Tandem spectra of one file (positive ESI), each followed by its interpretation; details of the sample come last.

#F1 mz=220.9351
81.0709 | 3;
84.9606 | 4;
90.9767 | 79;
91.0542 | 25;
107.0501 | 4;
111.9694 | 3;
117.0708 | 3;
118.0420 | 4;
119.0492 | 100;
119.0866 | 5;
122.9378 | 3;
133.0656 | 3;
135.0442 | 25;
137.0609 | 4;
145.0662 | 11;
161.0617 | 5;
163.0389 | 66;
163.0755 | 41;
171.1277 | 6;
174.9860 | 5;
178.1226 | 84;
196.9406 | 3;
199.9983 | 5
No confident match or formula. Eluted at 96 s.

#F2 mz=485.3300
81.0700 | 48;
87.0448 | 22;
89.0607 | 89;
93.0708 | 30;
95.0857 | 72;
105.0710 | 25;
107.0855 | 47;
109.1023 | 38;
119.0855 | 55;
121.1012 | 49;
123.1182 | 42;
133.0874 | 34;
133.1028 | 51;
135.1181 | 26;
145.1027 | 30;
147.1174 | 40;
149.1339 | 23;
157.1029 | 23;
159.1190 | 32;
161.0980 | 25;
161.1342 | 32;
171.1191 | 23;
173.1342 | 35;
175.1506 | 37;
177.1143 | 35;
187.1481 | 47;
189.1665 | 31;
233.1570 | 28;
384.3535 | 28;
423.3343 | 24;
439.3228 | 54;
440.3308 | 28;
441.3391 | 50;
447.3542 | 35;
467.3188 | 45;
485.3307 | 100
Mass differences fit H2O to 467.3188, CO2 to 441.3391, CH2O2 to 439.3228. Fragments with one fitting formula: 147.1174 C11H15+, 121.1012 C9H13+, 119.0855 C9H11+, 109.1023 C8H13+, 107.0855 C8H11+, 105.0710 C8H9+, 95.0857 C7H11+, 93.0708 C7H9+, 89.0607 C4H9O2+, 87.0448 C4H7O2+, 81.0700 C6H9+. Commonly read as 89.0607 (polyethylene glycol unit), though other structures fit. Eluted at 302 s.

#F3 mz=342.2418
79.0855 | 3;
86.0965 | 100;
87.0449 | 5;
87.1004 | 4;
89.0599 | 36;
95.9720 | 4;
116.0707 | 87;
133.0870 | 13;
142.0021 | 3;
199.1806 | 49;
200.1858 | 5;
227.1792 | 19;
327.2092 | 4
Tentatively Leu-Ile-Pro, CCC(C)C(NC(=O)C(N)CC(C)C)C(=O)N1CCCC1C(=O)O or a related isomer (C17H31N3O4, [M+H]+). Eluted at 125 s.
Peak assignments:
- 199.1806 = C11H23N2O+
- 116.0707 = C5H10NO2+
- 87.0449 = C4H7O2+
- 86.0965 = C5H12N+
Ranked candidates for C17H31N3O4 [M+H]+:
- Ile-Ile-Pro, CCC(C)C(N)C(=O)NC(C(=O)N1CCCC1C(=O)O)C(C)CC 0.10
- Leu-Leu-Pro, CC(C)CC(N)C(=O)NC(CC(C)C)C(=O)N1CCCC1C(=O)O 0.06
- Leu-Ile-Pro, CCC(C)C(NC(=O)C(N)CC(C)C)C(=O)N1CCCC1C(=O)O 0.05
- Ile-Leu-Pro, CCC(C)C(N)C(=O)NC(CC(C)C)C(=O)N1CCCC1C(=O)O 0.05
- other 0.74

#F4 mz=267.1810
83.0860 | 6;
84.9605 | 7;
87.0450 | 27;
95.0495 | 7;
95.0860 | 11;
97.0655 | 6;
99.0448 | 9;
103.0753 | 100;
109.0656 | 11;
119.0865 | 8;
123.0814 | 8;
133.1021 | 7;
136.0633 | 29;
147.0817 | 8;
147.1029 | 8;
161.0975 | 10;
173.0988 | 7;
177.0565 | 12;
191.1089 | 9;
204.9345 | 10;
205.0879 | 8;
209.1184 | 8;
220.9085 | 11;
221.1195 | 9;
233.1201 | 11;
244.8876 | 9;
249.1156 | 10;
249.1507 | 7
[M+H]+ of C12H26O6; best candidate, uncertain: 2,5,8,11,14,17-Hexaoxaoctadecane, COCCOCCOCCOCCOCCOC. Class: Organooxygen compounds. This scan alone may not settle the call. Eluted at 136 s.
Peak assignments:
- 133.1021 = C10H13+
- 123.0814 = C8H11O+
- 119.0865 = C9H11+
- 109.0656 = C7H9O+
- 103.0753 = C5H11O2+
- 99.0448 = C5H7O2+
- 97.0655 = C6H9O+
- 95.0860 = C7H11+
- 95.0495 = C6H7O+
- 87.0450 = C4H7O2+
- 83.0860 = C6H11+
Ranked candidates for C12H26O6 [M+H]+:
- 2,5,8,11,14,17-Hexaoxaoctadecane, COCCOCCOCCOCCOCCOC 0.63
- other 0.37

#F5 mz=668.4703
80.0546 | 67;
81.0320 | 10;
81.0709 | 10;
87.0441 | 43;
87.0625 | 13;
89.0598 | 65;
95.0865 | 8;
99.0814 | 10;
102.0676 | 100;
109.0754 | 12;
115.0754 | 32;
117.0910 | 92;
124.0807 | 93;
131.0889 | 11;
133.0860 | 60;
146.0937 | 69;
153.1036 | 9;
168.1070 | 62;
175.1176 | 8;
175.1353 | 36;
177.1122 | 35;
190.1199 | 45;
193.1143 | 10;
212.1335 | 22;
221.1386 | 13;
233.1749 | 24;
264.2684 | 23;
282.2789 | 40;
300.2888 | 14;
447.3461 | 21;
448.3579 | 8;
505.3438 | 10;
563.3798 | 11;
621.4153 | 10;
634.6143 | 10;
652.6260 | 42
Fragments with one fitting formula: 99.0814 C6H11O+, 95.0865 C7H11+, 89.0598 C4H9O2+, 87.0441 C4H7O2+, 81.0709 C6H9+. Commonly read as 89.0598 (polyethylene glycol unit), though other structures fit. Eluted at 386 s.

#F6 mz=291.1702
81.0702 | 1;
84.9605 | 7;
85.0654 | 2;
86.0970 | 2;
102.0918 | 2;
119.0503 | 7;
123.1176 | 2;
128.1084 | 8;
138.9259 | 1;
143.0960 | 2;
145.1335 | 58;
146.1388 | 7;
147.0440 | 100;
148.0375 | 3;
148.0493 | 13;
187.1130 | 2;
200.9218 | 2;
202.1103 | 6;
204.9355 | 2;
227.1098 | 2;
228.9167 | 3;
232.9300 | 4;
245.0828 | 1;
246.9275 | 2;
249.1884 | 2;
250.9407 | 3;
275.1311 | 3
Candidate ion formulas, none certain: C16H23N2O3+, score 0.38. Eluted at 153 s.

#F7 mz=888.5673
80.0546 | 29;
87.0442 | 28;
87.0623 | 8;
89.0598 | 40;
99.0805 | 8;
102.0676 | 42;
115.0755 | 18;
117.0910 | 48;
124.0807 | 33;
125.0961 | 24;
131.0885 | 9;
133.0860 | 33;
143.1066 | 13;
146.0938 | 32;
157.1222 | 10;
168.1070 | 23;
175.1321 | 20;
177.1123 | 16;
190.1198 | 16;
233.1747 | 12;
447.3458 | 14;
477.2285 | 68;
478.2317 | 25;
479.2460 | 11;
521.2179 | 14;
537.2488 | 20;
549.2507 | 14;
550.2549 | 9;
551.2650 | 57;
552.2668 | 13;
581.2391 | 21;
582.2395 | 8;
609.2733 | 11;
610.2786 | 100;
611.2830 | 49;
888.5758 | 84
Ion formula probably C55H75N4O6+. What was isolated is the M+1 isotope of that ion. Eluted at 389 s.

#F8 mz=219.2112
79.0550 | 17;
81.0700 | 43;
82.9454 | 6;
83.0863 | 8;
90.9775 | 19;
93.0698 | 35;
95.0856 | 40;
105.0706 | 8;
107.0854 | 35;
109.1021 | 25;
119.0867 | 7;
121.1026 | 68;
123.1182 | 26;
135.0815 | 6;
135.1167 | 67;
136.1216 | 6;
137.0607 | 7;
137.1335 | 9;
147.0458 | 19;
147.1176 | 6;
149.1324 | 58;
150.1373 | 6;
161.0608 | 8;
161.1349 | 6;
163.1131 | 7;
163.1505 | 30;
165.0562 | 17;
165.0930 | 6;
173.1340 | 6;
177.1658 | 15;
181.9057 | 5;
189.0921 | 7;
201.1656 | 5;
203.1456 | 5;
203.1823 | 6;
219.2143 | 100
Fragments with one fitting formula: 149.1324 C11H17+, 147.1176 C11H15+, 137.1335 C10H17+, 135.1167 C10H15+, 119.0867 C9H11+, 109.1021 C8H13+, 107.0854 C8H11+, 105.0706 C8H9+, 95.0856 C7H11+, 93.0698 C7H9+, 83.0863 C6H11+, 81.0700 C6H9+, 79.0550 C6H7+. Eluted at 308 s.

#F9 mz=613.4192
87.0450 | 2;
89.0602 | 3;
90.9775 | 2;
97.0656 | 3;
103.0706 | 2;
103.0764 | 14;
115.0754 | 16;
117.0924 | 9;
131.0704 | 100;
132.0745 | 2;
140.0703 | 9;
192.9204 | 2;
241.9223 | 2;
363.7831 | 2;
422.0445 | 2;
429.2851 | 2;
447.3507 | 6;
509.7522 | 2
Ion C30H61O12+, likely [M+H]+ of C30H60O12; structure open. Eluted at 270 s.
Peak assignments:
- 131.0704 = C6H11O3+
- 115.0754 = C6H11O2+
- 103.0764 = C5H11O2+
Ranked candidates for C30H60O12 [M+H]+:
- CC(O)COC(C)COC(C)COC(C)COC(C)COC(C)COC(C)COC(C)COC(C)COC(C)C(=O)O (in silico) 0.14
- CC(O)COC(C)COC(C)COC(C)COC(C)COC(C)COC(C)COC(C)COC(C)COCCC(=O)O 0.12
- other 0.74

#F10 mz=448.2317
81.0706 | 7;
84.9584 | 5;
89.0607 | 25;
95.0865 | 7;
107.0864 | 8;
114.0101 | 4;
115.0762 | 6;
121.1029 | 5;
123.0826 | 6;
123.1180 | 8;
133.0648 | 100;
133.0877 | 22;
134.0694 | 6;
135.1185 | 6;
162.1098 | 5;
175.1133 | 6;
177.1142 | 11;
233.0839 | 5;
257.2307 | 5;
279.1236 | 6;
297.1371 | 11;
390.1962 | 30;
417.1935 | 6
Ion formula C24H34NO7+; adduct and structure open. This scan alone may not settle the call. Eluted at 277 s.
Peak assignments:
- 417.1935 = C23H29O7+ (CH5N lost)
- 297.1371 = C18H19NO3+•
- 279.1236 = C15H19O5+
- 133.0648 = C9H9O+
- 123.1180 = C9H15+
- 115.0762 = C6H11O2+
- 107.0864 = C8H11+
- 95.0865 = C7H11+
- 81.0706 = C6H9+

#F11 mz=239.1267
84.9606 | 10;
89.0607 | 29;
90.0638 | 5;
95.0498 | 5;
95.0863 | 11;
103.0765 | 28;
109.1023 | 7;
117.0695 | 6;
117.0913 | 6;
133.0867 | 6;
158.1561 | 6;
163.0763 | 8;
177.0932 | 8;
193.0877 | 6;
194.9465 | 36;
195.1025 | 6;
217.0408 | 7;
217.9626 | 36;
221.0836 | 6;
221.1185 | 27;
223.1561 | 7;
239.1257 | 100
Fragments with one fitting formula: 133.0867 C6H13O3+, 117.0695 C9H9+, 109.1023 C8H13+, 103.0765 C5H11O2+, 95.0863 C7H11+, 95.0498 C6H7O+, 89.0607 C4H9O2+. Commonly read as 133.0867 (polyethylene glycol unit), 89.0607 (polyethylene glycol unit), though other structures fit. Eluted at 116 s.

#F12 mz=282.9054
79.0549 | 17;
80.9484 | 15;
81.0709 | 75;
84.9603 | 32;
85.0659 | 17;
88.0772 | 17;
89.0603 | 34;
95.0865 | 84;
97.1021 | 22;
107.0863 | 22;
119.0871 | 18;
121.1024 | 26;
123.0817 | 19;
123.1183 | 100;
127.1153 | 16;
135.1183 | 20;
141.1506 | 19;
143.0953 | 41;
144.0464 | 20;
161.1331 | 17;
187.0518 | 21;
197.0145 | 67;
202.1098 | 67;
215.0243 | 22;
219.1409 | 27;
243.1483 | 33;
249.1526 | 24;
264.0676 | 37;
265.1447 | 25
Fragments with one fitting formula: 81.0709 C6H9+, 79.0549 C6H7+. Eluted at 202 s.

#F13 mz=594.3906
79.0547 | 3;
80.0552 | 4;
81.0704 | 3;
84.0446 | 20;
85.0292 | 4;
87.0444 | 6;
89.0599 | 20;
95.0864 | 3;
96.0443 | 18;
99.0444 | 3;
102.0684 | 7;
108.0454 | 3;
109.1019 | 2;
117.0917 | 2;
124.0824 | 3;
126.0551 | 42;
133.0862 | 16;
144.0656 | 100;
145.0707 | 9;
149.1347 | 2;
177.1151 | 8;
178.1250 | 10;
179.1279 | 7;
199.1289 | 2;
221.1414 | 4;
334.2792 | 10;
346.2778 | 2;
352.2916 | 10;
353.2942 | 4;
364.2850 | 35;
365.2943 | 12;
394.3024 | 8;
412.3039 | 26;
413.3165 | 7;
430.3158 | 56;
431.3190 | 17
Ion C29H56NO11+, likely [M+H]+ of C29H55NO11; structure open. Eluted at 291 s.
Peak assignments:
- 430.3158 = C23H44NO6+
- 412.3039 = C23H42NO5+
- 365.2943 = C22H39NO3+•
- 179.1279 = C8H19O4+
- 144.0656 = C6H10NO3+
- 133.0862 = C6H13O3+
- 126.0551 = C6H8NO2+
- 96.0443 = C5H6NO+
- 89.0599 = C4H9O2+
- 87.0444 = C4H7O2+
- 85.0292 = C4H5O2+
- 84.0446 = C4H6NO+

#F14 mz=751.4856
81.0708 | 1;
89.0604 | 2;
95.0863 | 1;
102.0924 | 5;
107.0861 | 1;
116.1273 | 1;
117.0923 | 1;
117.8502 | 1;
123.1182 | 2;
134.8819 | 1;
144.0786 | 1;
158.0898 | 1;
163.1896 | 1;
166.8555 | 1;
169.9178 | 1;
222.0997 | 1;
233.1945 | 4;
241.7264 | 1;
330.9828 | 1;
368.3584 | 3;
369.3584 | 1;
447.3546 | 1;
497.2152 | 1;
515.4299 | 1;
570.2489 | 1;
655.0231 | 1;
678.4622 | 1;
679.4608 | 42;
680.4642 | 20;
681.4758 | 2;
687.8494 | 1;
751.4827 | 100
Ion formula probably C36H72NaO14+. Another ion of the same compound would help confirm this. Eluted at 297 s.
Peak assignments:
- 751.4827 = C36H72NaO14+ precursor
- 89.0604 = C4H9O2+

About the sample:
Organism or sample type: Zea mays
MS platform: Q-Exactive
Preparation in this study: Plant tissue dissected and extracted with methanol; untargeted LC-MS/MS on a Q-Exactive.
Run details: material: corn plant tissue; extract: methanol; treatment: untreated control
Title: Corn-Bacillus Interaction V
Repository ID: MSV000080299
